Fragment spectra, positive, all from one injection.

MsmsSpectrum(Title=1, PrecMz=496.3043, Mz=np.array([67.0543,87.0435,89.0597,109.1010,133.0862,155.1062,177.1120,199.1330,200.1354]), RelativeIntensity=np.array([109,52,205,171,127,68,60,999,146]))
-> Low-mass fragments fit 109.1010 C8H13+, 89.0597 C4H9O2+, 87.0435 C4H7O2+, 67.0543 C5H7+. Commonly read as 89.0597 (polyethylene glycol unit), though other structures fit. RT = 746 s

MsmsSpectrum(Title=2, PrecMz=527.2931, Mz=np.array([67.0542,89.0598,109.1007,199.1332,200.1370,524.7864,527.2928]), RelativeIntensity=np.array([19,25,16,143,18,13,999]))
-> Low-mass fragments fit 109.1007 C8H13+, 89.0598 C4H9O2+, 67.0542 C5H7+. Commonly read as 89.0598 (polyethylene glycol unit), though other structures fit. RT = 747 s

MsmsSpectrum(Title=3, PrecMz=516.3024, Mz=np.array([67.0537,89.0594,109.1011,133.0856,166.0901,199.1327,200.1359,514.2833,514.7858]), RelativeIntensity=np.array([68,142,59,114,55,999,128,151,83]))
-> Low-mass fragments fit 109.1011 C8H13+, 89.0594 C4H9O2+, 67.0537 C5H7+. RT = 748 s

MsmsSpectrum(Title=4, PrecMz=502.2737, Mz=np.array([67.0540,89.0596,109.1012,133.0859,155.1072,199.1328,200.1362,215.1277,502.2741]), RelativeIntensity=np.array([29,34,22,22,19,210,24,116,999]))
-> Low-mass fragments fit 155.1072 C9H15O2+, 109.1012 C8H13+, 89.0596 C4H9O2+, 67.0540 C5H7+. Commonly read as 89.0596 (polyethylene glycol unit), though other structures fit. RT = 835 s

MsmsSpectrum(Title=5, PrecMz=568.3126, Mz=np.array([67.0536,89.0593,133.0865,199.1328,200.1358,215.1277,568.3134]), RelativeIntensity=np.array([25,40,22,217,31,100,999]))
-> Ranked ion formulas (unconfirmed): C29H46NO10+ (88% of fragment height). Assuming C29H46NO10+: main product ions: 215.1277 C11H19O4+, 199.1328 C11H19O3+, 133.0865 C6H13O3+, 89.0593 C4H9O2+, 67.0536 C5H7+. RT = 840 s

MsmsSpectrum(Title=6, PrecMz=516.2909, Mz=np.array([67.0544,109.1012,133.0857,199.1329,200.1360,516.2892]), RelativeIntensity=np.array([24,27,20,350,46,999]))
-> Low-mass fragments fit 109.1012 C8H13+, 67.0544 C5H7+. RT = 878 s

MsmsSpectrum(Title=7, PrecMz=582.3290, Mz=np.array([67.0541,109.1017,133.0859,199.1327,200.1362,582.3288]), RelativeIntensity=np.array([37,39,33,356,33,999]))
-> Low-mass fragments fit 109.1017 C8H13+, 67.0541 C5H7+. RT = 880 s

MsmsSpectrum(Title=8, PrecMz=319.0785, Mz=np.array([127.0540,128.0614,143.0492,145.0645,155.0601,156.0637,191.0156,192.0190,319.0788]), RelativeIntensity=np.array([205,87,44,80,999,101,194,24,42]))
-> Tentative composition C20H15O2S+. Some main peaks are unassigned, so the spectrum may be mixed. RT = 926 s

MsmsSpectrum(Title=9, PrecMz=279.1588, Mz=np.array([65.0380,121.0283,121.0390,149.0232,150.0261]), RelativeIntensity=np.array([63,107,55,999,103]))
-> Likely formula C16H22O4 ([M+H]+, ion C16H23O4+). Likely class: Benzene and substituted derivatives. RT = 970 s.
Possible structures for C16H22O4 [M+H]+ (probability): 30% Octyl hydrogen phthalate, CCCCCCCCOC(=O)c1ccccc1C(=O)O | 10% Dibutyl phthalate, CCCCOC(=O)c1ccccc1C(=O)OCCCC | 6% Butyl isobutyl phthalate, CCCCOC(=O)c1ccccc1C(=O)OCC(C)C | 5% Diisobutyl phthalate, CC(C)COC(=O)c1ccccc1C(=O)OCC(C)C | 3% 1-O-ethyl 2-O-hexyl benzene-1,2-dicarboxylate, CCCCCCOC(=O)c1ccccc1C(=O)OCC (in silico) | 46% none of these
Peaks: 65.0380 C5H5+ | 121.0283 C7H5O2+ | 149.0232 C8H5O3+

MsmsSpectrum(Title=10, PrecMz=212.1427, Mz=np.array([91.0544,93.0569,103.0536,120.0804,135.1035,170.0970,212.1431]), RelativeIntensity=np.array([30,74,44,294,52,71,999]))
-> [M+H]+ of C15H17N; best candidate, uncertain: N-phenyl-4-propan-2-ylaniline, CC(C)c1ccc(Nc2ccccc2)cc1. Likely class: Benzene and substituted derivatives. RT = 977 s.
Possible structures for C15H17N [M+H]+ (probability): 65% N-phenyl-4-propan-2-ylaniline, CC(C)c1ccc(Nc2ccccc2)cc1 | 35% none of these
Peaks: 91.0544 C7H7+ | 93.0569 C6H7N+• | 103.0536 C8H7+ | 120.0804 C8H10N+ loss of C7H8 | 135.1035 C9H13N+• | 170.0970 C12H12N+ loss of C3H6 | 212.1431 C15H18N+ precursor

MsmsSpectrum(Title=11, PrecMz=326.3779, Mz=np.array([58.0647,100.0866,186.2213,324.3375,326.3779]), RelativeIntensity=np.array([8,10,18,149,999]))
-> Tentative composition C22H48N+. RT = 1058 s

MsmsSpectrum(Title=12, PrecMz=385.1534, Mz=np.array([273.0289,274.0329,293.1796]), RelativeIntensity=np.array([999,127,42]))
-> [M+Na]+ of C20H27O4P, probably 2-Ethylhexyl diphenyl phosphate, CCCCC(CC)COP(=O)(Oc1ccccc1)Oc1ccccc1. RT = 1068 s.
Possible structures for C20H27O4P [M+Na]+ (probability): 80% 2-Ethylhexyl diphenyl phosphate, CCCCC(CC)COP(=O)(Oc1ccccc1)Oc1ccccc1 | 20% none of these
Peaks: 273.0289 C12H11NaO4P+

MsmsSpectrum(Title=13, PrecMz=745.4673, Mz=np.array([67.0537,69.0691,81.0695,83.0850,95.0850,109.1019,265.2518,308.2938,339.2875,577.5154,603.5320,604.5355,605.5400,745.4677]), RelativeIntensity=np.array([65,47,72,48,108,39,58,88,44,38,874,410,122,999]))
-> Low-mass fragments fit 95.0850 C7H11+, 83.0850 C6H11+, 81.0695 C6H9+, 69.0691 C5H9+, 67.0537 C5H7+. RT = 1079 s

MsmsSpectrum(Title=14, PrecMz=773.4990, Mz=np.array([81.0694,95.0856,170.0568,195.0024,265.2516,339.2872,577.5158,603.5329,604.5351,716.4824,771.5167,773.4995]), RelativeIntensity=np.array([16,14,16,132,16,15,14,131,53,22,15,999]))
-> Low-mass fragments fit 95.0856 C7H11+, 81.0694 C6H9+. RT = 1127 s

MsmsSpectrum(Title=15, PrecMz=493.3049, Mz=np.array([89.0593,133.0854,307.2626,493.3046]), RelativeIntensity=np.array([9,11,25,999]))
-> Tentative composition C30H41N2O4+. This scan alone may not settle the call. RT = 1134 s.
Peaks: 307.2626 C20H35O2+ | 493.3046 C30H41N2O4+ precursor

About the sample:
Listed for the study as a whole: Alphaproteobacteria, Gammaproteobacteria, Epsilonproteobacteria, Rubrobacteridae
Mass spectrometer: maXis
Study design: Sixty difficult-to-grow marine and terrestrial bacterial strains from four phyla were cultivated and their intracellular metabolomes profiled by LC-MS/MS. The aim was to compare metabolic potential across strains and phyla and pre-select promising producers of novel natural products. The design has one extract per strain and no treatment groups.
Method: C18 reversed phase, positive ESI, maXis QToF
Material: bacterial cells
Extract: acetone extract of biomass
Title: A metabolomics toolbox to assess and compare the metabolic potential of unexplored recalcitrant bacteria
